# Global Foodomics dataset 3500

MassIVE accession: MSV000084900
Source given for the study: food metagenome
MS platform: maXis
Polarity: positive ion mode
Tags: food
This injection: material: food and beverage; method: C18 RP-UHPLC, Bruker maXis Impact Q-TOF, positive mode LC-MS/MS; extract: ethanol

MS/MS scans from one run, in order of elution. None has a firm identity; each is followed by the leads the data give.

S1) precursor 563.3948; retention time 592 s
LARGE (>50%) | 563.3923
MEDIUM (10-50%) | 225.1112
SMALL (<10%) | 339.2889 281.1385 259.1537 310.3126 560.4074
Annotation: Ion C31H56NaO7+, likely [M+Na]+ of C31H56O7; structure open.

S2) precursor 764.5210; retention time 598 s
LARGE (>50%) | 627.5344 [C39H72NaO4+]
MEDIUM (10-50%) | 628.5402 164.0072 764.5211 [C41H76NNaO8P+ (precursor)] 623.5002 [C39H68NaO4+] 721.4785 [C39H71NaO8P+ (loss of C2H5N)] 601.5195 625.5183
SMALL (<10%) | 624.5100 [C35H72NNaO4P+] 120.9651
Annotation: Likely the lipid PE 36:3 (C41H76NO8P, [M+Na]+). Another ion of the same compound would help confirm this.

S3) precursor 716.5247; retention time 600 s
LARGE (>50%) | 575.5032 [C37H67O4+] 262.2534 [C18H32N+] 184.0738 [C5H15NO4P+]
MEDIUM (10-50%) | 576.5063 516.4774 [C34H62NO2+] 263.2557 534.4899 [C34H64NO3+] 280.2646 [C18H34NO+] 250.2543 [C17H32N+]
SMALL (<10%) | 517.4800
Annotation: Tentative composition C39H75NO8P+. This scan alone may not settle the call.

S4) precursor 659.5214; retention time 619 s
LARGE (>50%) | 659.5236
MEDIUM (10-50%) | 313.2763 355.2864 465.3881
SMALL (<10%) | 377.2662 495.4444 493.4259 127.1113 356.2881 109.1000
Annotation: The ion is C39H72NaO6+. This scan alone may not settle the call.

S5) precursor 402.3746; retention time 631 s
LARGE (>50%) | 402.3737 [C27H48NO+ (precursor)] 150.0910 [C9H12NO+]
MEDIUM (10-50%) | 151.0955
SMALL (<10%) | 132.0771
Annotation: Ion C27H48NO+, likely [M+H]+ of C27H47NO; structure open. This scan alone may not settle the call.
Ranked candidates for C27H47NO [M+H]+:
N-octadecyl-3-phenylpropanamide, CCCCCCCCCCCCCCCCCCNC(=O)CCc1ccccc1: 0.13
CCCCCCCCCCCCCCCCCCNC(=O)c1ccc(CC)cc1 (in silico): 0.08
not listed: 0.79

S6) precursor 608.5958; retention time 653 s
LARGE (>50%) | 236.2379 [C16H30N+]
MEDIUM (10-50%) | 254.2498 250.2540 [C17H32N+] 237.2429
SMALL (<10%) | 224.2378 [C15H30N+] 590.5882 [C39H76NO2+ (loss of H2O)] 264.2643 251.2559 591.5845 572.5794 [C39H74NO+ (loss of 2 H2O)]
Annotation: A weak lead: Cer 39:1;O2, C39H77NO3, [M+H]+.

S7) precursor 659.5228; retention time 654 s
LARGE (>50%) | 659.5233 [C39H72NaO6+ (precursor)]
MEDIUM (10-50%) | 355.2839
SMALL (<10%) | 549.4890 [C35H65O4+] 550.4954 409.3324 [C25H45O4+] 377.2681 431.3185 571.4724 383.3181 410.3351
Annotation: Tentative composition C39H72NaO6+.

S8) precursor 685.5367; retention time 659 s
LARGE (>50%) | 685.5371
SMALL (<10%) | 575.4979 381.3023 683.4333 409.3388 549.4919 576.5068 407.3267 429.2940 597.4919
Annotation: Tentative composition C41H74NaO6+. This scan alone may not settle the call.

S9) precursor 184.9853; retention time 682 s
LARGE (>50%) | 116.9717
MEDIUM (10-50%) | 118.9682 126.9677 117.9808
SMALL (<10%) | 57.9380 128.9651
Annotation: Likely inorganic or metal-containing ion.

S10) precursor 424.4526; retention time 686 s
LARGE (>50%) | 424.4523 [C28H58NO+ (precursor)]
MEDIUM (10-50%) | 200.2016 [C12H26NO+]
SMALL (<10%) | 172.1707 [C10H22NO+] 256.2622 284.2954 [C18H38NO+]
Annotation: Tentative composition C28H58NO+. This scan alone may not settle the call.
Ranked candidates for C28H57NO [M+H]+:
N-hexadecyldodecanamide, CCCCCCCCCCCCCCCCNC(=O)CCCCCCCCCCC: 0.25
2-(3-tert-butyl-2-methylundecan-2-yl)oxy-N-decylethanimine, CCCCCCCCCCN=CCOC(C)(C)C(CCCCCCCC)C(C)(C)C: 0.03
N-dodecylhexadecanamide, CCCCCCCCCCCCCCCC(=O)NCCCCCCCCCCCC: 0.03
not listed: 0.69

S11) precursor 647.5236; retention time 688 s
LARGE (>50%) | 647.5219 [C38H72NaO6+ (precursor)]
MEDIUM (10-50%) | 645.5394 383.3170 [C23H43O4+]
SMALL (<10%) | 537.4879 370.3086 559.4701 [C34H64NaO4+ (loss of C4H8O2)] 369.3017 [C22H41O4+] 538.4928 355.2839 632.4255
Annotation: The ion is C38H72NaO6+. Likely class: Glycerolipids.

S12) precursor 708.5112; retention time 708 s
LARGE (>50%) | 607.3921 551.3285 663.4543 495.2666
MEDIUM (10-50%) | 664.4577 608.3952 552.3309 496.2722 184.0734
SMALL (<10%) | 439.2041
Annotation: Mass differences fit C2H7N to 663.4543. Tentative formulas, best first: C37H76NO7P2+, score 0.12.

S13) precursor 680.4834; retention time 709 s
LARGE (>50%) | 551.3297 [C34H48O4P+] 607.3923 [C38H56O4P+ (loss of C4H11N)] 495.2665 [C30H40O4P+] 663.4543 [C42H64O4P+ (loss of NH3)]
MEDIUM (10-50%) | 608.3954 552.3309 664.4553 496.2701 439.2050 [C26H32O4P+]
SMALL (<10%) | 665.4602
Annotation: Likely Tris(2,4-di-tert-butylphenyl)phosphate, CC(C)(C)c1ccc(OP(=O)(Oc2ccc(C(C)(C)C)cc2C(C)(C)C)Oc2ccc(C(C)(C)C)cc2C(C)(C)C)c(C(C)(C)C)c1 (C42H63O4P, [M+NH4]+). Likely class: Organic phosphoric acids and derivatives.
Ranked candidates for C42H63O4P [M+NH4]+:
Tris(2,4-di-tert-butylphenyl)phosphate, CC(C)(C)c1ccc(OP(=O)(Oc2ccc(C(C)(C)C)cc2C(C)(C)C)Oc2ccc(C(C)(C)C)cc2C(C)(C)C)c(C(C)(C)C)c1: 0.80
not listed: 0.20

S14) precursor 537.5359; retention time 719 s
LARGE (>50%) | 282.2795 [C18H36NO+]
MEDIUM (10-50%) | 283.2823 299.3059 [C18H39N2O+] 281.2945
SMALL (<10%) | 300.3091 537.5396 [C34H69N2O2+ (precursor)] 535.3355 254.2515 284.2845
Annotation: Tentatively N-[2-(hexadecanoylamino)ethyl]hexadecanamide, CCCCCCCCCCCCCCCC(=O)NCCNC(=O)CCCCCCCCCCCCCCC or a related isomer (C34H68N2O2, [M+H]+). Likely class: Fatty Acyls.
Ranked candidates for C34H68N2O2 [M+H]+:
N-[2-(hexadecanoylamino)ethyl]hexadecanamide, CCCCCCCCCCCCCCCC(=O)NCCNC(=O)CCCCCCCCCCCCCCC: 0.68
not listed: 0.32

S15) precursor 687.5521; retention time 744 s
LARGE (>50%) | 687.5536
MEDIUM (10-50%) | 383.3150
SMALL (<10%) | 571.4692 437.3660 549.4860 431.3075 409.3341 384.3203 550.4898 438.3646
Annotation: Tentative composition C41H76NaO6+. This scan alone may not settle the call.

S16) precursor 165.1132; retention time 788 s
LARGE (>50%) | 124.0863 [C6H10N3+ (loss of C2H3N)]
MEDIUM (10-50%) | 148.0843 123.0892 83.0619 147.0900 122.0839 [C7H10N2+•]
SMALL (<10%) | 125.0857 121.0732 106.0654 [C7H8N+ (loss of CH5N3)] 107.0600 [C6H7N2+ (loss of C2H6N2)]
Annotation: Tentative composition C8H13N4+. Another ion of the same compound would help confirm this.

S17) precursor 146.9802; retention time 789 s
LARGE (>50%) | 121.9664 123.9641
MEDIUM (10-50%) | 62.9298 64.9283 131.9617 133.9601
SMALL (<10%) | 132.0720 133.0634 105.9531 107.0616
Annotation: Likely inorganic or metal-containing ion.

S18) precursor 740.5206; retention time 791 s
LARGE (>50%) | 603.5344 [C39H71O4+]
MEDIUM (10-50%) | 604.5388 265.2531 [C18H33O+]
SMALL (<10%) | 308.2936 339.2906 [C21H39O3+] 740.5200 [C41H75NO8P+ (precursor)] 599.5018 164.0065 247.2440 601.5170
Annotation: Tentative composition C41H75NO8P+. Likely class: Glycerophospholipids. This scan alone may not settle the call.

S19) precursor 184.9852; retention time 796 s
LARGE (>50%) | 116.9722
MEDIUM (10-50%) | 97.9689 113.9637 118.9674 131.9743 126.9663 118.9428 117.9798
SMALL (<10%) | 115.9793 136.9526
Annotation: Likely inorganic or metal-containing ion. This scan alone may not settle the call.
